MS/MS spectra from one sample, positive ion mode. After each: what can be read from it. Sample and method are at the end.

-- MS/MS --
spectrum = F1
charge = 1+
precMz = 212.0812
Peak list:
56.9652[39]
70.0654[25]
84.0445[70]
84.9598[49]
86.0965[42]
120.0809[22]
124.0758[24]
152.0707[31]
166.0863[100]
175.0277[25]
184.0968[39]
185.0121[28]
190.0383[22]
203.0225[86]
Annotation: Small ions: 152.0707 C8H10NO2+, 120.0809 C8H10N+, 84.0445 C4H6NO+, 70.0654 C4H8N+. Possible markers: 120.0809 (phenylalanine immonium), 84.0445 (glutamate or glutamine fragment), 70.0654 (proline immonium). Formula: undetermined. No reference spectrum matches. Retention 1.9 min.

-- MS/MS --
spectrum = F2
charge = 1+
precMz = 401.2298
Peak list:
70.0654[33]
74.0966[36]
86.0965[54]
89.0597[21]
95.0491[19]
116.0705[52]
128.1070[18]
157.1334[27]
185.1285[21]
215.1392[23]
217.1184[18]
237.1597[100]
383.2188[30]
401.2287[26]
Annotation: Mass differences fit H2O to 383.2188. Small ions: 157.1334 C8H17N2O+, 128.1070 C7H14NO+, 116.0705 C5H10NO2+, 95.0491 C6H7O+, 89.0597 C4H9O2+, 86.0965 C5H12N+, 74.0966 C4H12N+, 70.0654 C4H8N+. Possible markers: 89.0597 (polyethylene glycol unit), 86.0965 (leucine or isoleucine immonium), 70.0654 (proline immonium). Formula: undetermined. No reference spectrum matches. Retention 2.0 min.

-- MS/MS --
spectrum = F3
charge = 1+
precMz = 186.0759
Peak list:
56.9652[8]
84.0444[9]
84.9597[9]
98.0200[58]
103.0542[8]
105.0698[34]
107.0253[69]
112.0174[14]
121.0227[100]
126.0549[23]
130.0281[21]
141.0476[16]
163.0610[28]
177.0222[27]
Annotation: Best ion formula, uncertain: C8H12NO4+. Much of the strong signal is not assigned to this ion. Retention 2.1 min.

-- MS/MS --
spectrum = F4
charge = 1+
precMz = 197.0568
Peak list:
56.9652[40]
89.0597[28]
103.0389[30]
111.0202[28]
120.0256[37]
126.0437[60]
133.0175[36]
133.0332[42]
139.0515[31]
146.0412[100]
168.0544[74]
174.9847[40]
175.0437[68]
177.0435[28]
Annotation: Small ions: 103.0389 C4H7O3+, 89.0597 C4H9O2+. Possible markers: 89.0597 (polyethylene glycol unit). Formula: undetermined. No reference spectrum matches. Retention 2.1 min.

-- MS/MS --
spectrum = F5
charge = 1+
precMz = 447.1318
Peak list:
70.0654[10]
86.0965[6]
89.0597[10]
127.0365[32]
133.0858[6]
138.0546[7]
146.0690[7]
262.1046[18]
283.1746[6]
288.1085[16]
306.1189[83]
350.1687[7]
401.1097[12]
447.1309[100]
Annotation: Small ions: 89.0597 C4H9O2+, 86.0965 C5H12N+, 70.0654 C4H8N+. Formula: undetermined. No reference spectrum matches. Retention 2.2 min.

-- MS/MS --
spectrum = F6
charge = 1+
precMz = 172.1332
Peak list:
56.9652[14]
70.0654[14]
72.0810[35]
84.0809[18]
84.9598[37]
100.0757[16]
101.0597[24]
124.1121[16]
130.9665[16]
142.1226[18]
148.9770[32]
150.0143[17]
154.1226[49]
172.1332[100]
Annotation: Likely formula C9H17NO2 ([M+H]+, ion C9H18NO2+). Estimated probability 0.76. Retention 1.9 min.
Peak assignments: 70.0654 = C4H8N+ loss of C5H10O2; 72.0810 = C4H10N+ loss of C5H8O2; 84.0809 = C5H10N+ loss of C4H8O2; 100.0757 = C5H10NO+ loss of C4H8O; 101.0597 = C5H9O2+ loss of C4H9N; 124.1121 = C8H14N+ loss of CH4O2; 142.1226 = C8H16NO+ loss of CH2O; 154.1226 = C9H16NO+ loss of H2O; 172.1332 = C9H18NO2+ precursor

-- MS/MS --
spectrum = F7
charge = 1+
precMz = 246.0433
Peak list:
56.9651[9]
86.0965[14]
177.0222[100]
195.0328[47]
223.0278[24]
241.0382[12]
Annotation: Probably not a sample metabolite as such: calcium adduct ion, CaC11H12NO3+. Estimated probability 0.63. Retention 2.2 min.

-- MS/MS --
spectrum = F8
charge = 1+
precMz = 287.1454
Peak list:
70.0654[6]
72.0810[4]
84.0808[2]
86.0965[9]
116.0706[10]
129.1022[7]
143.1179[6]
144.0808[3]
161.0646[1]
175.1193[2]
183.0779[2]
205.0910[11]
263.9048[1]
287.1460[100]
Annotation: Small ions: 86.0965 C5H12N+, 84.0808 C5H10N+, 72.0810 C4H10N+, 70.0654 C4H8N+. Possible markers: 86.0965 (leucine or isoleucine immonium), 70.0654 (proline immonium). Formula: undetermined. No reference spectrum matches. Retention 2.0 min.

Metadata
Organism: Homo sapiens
MS platform: Q Exactive
Study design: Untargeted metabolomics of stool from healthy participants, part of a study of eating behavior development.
Material: stool
Extract: ethanol-water (9:1)
Clinical group: healthy
Method: C18 RP-UHPLC, Q Exactive, positive mode
Data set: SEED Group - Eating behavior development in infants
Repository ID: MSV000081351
